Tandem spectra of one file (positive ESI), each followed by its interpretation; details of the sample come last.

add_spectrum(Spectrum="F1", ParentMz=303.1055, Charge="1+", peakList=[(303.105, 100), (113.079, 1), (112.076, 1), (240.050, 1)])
Ion formula C11H20NaO8+; adduct and structure open. Another ion of the same compound would help confirm this. Elutes at 322 s. CE 30.

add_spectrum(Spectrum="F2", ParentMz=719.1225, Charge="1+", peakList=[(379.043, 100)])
C30H32KO18+; most likely C30H32O18 as [M+K]+. No structure assigned. Another ion of the same compound would help confirm this. Elutes at 326 s. CE 30.
Peaks: 379.043 C15H16KO9+

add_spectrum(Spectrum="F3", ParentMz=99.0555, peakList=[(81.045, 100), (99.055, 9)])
[M+H]+ of C4H6N2O, probably 1H-imidazol-5-ylmethanol, OCc1cnc[nH]1. Elutes at 323 s. CE 30.
Possible structures for C4H6N2O [M+H]+ (probability): 1H-imidazol-5-ylmethanol, OCc1cnc[nH]1 0.75 | 2H-imidazol-2-ylmethanol, OCC1N=CC=N1 0.05 | 4H-pyrazol-3-ylmethanol, OCC1=NN=CC1 0.05 | other 0.15
Peaks: 81.045 C4H5N2+ | 99.055 C4H7N2O+ precursor

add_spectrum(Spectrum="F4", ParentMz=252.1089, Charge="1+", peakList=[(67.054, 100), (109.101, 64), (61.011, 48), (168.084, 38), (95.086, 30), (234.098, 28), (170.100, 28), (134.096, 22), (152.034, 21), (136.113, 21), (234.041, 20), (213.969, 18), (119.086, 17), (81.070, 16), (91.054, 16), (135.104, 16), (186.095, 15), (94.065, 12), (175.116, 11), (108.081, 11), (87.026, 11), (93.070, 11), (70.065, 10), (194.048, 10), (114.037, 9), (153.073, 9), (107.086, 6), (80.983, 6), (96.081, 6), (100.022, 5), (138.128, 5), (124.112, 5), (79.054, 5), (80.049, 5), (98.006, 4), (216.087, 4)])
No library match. Ranked ion formulas (unconfirmed): C10H22NO2S2+ (score 0.39, explains 87%). Losses from the precursor: H2O to 234.098. Fragments with one fitting formula: 134.096 C9H12N+, 109.101 C8H13+, 108.081 C7H10N+, 107.086 C8H11+, 96.081 C6H10N+, 95.086 C7H11+, 94.065 C6H8N+, 93.070 C7H9+, 91.054 C7H7+, 81.070 C6H9+, 70.065 C4H8N+. Often a marker: 91.054 (benzyl or tropylium); isomers are possible. Elutes at 325 s. CE 30.

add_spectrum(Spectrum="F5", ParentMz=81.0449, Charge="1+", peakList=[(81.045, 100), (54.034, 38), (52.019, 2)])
C4H5N2+; most likely C4H4N2 as [M+H]+. No structure assigned. Elutes at 324 s. CE 30.
Possible structures for C4H4N2 [M+H]+ (probability): Pyrazine, c1cnccn1 0.34 | Pyrimidine, c1cncnc1 0.19 | cyclobut-3-ene-1,2-diimine, N=c1ccc1=N 0.07 | Pyridazine, c1ccnnc1 0.06 | other 0.34
Peaks: 52.019 C3H2N+ | 54.034 C3H4N+ | 81.045 C4H5N2+ precursor

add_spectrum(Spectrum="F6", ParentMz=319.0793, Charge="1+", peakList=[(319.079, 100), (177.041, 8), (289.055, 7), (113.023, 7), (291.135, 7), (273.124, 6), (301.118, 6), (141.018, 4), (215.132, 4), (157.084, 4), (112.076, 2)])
Ion formula C11H20KO8+; adduct and structure open. Another ion of the same compound would help confirm this. Elutes at 322 s. CE 30.

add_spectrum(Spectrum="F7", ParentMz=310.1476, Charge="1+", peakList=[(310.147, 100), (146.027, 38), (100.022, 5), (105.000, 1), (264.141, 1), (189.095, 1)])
C16H24NO3S+; most likely C16H23NO3S as [M+H]+. No structure assigned. Likely class: Carboxylic acids and derivatives. This scan alone may not settle the call. Elutes at 323 s. CE 30.
Possible structures for C16H23NO3S [M+H]+ (probability): CCC(C)(C)c1ccc(OCC2NC(C(=O)O)CS2)cc1 0.15 | Cc1ccc(C(C)(C)C)c(OCC2NC(C(=O)O)CS2)c1 0.04 | other 0.81
Peaks: 100.022 C4H6NS+ | 146.027 C5H8NO2S+ | 310.147 C16H24NO3S+ precursor

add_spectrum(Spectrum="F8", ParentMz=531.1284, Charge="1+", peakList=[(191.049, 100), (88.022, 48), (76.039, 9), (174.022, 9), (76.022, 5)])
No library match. Ranked ion formulas (unconfirmed): C21H27N2O12S+ (score 0.29, explains 100%). Fragments with one fitting formula: 76.039 C2H6NO2+. Elutes at 326 s. CE 30.

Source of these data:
Organism: Arabidopsis thaliana
Instrument: Thermo Q Exactive HF hybrid Orbitrap
Material: plant tissue
Method: HILIC amide, positive mode
Data set: Arabidopsis Nit1 knockout metabolomics
Accession: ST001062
